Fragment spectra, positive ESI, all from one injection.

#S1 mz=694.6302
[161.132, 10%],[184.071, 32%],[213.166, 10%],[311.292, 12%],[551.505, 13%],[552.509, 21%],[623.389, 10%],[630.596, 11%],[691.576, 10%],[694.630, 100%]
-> By mass alone: 161.132 C12H17+. It comes off at 12.9 min.

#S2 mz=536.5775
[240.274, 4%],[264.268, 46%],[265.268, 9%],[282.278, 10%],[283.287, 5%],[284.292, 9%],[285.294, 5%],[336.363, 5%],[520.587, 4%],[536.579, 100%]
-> Ion formula probably C36H74NO+. It comes off at 13.0 min.
Assigned peaks: m/z 282.278 C18H36NO+; m/z 336.363 C23H46N+; m/z 536.579 C36H74NO+ precursor

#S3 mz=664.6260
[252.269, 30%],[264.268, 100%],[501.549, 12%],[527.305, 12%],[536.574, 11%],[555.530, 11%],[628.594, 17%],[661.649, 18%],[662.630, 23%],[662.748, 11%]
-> Likely formula C42H81NO4 ([M+H]+, ion C42H82NO4+). This scan alone may not settle the call. It comes off at 13.0 min.
Assigned peaks: m/z 252.269 C17H34N+

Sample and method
Study organism: Homo sapiens
MS platform: maXis
Food sample: FF5
Material: fermented food
Title: CF Sputum vs. Food
Keywords: sputum
